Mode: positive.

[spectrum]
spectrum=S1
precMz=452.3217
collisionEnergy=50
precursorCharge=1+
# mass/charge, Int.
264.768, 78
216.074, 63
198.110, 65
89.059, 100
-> Composition C22H46NO8+; not identified further. This scan alone may not settle the call. Much of the strong signal is not assigned to this ion. Observed at 1.0 min.

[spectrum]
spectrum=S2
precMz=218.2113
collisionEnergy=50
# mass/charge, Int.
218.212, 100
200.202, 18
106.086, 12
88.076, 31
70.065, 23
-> Composition C12H28NO2+; not identified further. Confidence 1.00. Observed at 1.0 min.
Structure candidates, most likely first: Dodecanoic acid, CCCCCCCCCCCC(=O)O as [M+NH4]+, p=0.30 | 2-[2-hydroxyethyl(octyl)amino]ethanol, CCCCCCCCN(CCO)CCO as [M+H]+, p=0.07 | none of these, p=0.63
Peak formulas, by exact mass: 218.212 C12H28NO2+ precursor | 200.202 C12H26NO+ loss of H2O | 106.086 C4H12NO2+ | 88.076 C4H10NO+ | 70.065 C4H8N+

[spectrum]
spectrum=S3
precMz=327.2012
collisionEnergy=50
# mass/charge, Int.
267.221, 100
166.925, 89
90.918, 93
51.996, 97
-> Composition C14H31O8+; not identified further. This scan alone may not settle the call. Much of the strong signal is not assigned to this ion. Observed at 1.0 min.

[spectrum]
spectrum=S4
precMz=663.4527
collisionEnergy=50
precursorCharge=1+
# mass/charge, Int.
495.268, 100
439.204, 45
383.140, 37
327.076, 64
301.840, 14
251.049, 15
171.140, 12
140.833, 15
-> Likely Tris(2,4-di-tert-butylphenyl)phosphate, CC(C)(C)c1ccc(OP(=O)(Oc2ccc(C(C)(C)C)cc2C(C)(C)C)Oc2ccc(C(C)(C)C)cc2C(C)(C)C)c(C(C)(C)C)c1 or a close isomer (C42H63O4P, [M+H]+). Likely class: Organic phosphoric acids and derivatives. Confidence 0.74. Observed at 1.0 min.
Structure candidates for C42H63O4P [M+H]+, most likely first: Tris(2,4-di-tert-butylphenyl)phosphate, CC(C)(C)c1ccc(OP(=O)(Oc2ccc(C(C)(C)C)cc2C(C)(C)C)Oc2ccc(C(C)(C)C)cc2C(C)(C)C)c(C(C)(C)C)c1, p=0.39 | tris(3,5-ditert-butylphenyl) phosphate, CC(C)(C)c1cc(OP(=O)(Oc2cc(C(C)(C)C)cc(C(C)(C)C)c2)Oc2cc(C(C)(C)C)cc(C(C)(C)C)c2)cc(C(C)(C)C)c1, p=0.03 | none of these, p=0.58
Peak formulas, by exact mass: 495.268 C30H40O4P+ | 439.204 C26H32O4P+ | 383.140 C22H24O4P+

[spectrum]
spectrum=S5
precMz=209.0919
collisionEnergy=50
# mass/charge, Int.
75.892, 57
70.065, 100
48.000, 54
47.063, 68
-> Composition C10H13N2O3+; not identified further. This scan alone may not settle the call. Confidence 0.98. Observed at 1.0 min.
Structure candidates, most likely first: 1,7-diazatricyclo[7.3.0.03,7]dodecane-2,6,8-trione, O=C1C2CCC(=O)N2C(=O)C2CCCN12 as [M+H]+, p=0.19 | Cyclo(Pro-Glu), O=C(O)CCC1NC(=O)C2CCCN2C1=O as [M+H-H2O]+, p=0.09 | PyroGlu-Pro, O=C1CCC(C(=O)N2CCCC2C(=O)O)N1 as [M+H-H2O]+, p=0.05 | none of these, p=0.67
Peak formulas, by exact mass: 70.065 C4H8N+ | 48.000 C4+•

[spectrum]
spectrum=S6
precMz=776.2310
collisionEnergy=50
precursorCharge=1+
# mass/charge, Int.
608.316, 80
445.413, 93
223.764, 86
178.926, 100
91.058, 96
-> Likely siloxane background ion. This scan alone may not settle the call. Confidence 0.93. Observed at 1.1 min.

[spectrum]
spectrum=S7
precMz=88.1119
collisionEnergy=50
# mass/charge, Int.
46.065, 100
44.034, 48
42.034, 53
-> Composition C5H14N+; not identified further. Observed at 1.1 min.

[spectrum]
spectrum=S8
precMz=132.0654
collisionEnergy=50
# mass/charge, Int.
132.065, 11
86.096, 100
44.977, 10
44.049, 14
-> Composition C5H10NO3+; not identified further. This scan alone may not settle the call. Much of the strong signal is not assigned to this ion. The spectrum may be mixed. Observed at 1.1 min.

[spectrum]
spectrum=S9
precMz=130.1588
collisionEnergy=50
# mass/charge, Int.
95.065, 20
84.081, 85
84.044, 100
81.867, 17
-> Ion formula probably C8H20N+. Much of the strong signal is not assigned to this ion. The spectrum may be mixed. Observed at 1.1 min.

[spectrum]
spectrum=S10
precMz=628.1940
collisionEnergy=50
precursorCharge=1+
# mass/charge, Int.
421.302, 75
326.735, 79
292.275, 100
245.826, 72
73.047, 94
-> Likely siloxane background ion. This scan alone may not settle the call. Confidence 0.93. Observed at 1.1 min.

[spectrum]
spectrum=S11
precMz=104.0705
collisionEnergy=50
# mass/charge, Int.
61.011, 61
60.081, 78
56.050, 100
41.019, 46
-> C4H10NO2+; most likely C4H9NO2 as [M+H]+. No structure assigned. Confidence 0.71. Observed at 1.1 min.
Peak formulas, by exact mass: 60.081 C3H10N+ loss of CO2 | 56.050 C3H6N+ loss of CH4O2

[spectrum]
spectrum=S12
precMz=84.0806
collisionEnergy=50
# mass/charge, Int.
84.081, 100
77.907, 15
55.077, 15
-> Composition C5H10N+; not identified further. This scan alone may not settle the call. Observed at 1.1 min.

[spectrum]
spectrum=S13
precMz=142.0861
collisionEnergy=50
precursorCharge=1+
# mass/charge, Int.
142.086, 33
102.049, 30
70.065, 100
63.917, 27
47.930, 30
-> C7H12NO2+; most likely C7H11NO2 as [M+H]+. No structure assigned. Confidence 0.70. Observed at 1.1 min.
Peak formulas, by exact mass: 142.086 C7H12NO2+ precursor | 70.065 C4H8N+ loss of C3H4O2

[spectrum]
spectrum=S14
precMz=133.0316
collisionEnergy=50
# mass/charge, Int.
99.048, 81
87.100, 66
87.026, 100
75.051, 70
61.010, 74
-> C5H9O2S+; most likely C5H8O2S as [M+H]+. No structure assigned. Much of the strong signal is not assigned to this ion. The spectrum may be mixed. Observed at 1.1 min.

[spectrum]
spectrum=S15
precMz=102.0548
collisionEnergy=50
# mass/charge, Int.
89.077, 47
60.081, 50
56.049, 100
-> C4H8NO2+; most likely C4H7NO2 as [M+H]+. No structure assigned. Confidence 0.85. The spectrum may be mixed. Observed at 1.1 min.
Structure candidates for C4H7NO2 [M+H]+, most likely first: Homoserine lactone, NC1CCOC1=O, p=0.09 | 3-amino-3-methyloxetan-2-one, CC1(N)COC1=O, p=0.03 | 2-aminobut-3-enoic acid, C=CC(N)C(=O)O, p=0.03 | none of these, p=0.85
Peak formulas, by exact mass: 56.049 C3H6N+ loss of CH2O2

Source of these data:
Acquired on: Thermo Orbitrap Exploris 240
Run type: blank
Sample metadata: material: Bacterial cells
Data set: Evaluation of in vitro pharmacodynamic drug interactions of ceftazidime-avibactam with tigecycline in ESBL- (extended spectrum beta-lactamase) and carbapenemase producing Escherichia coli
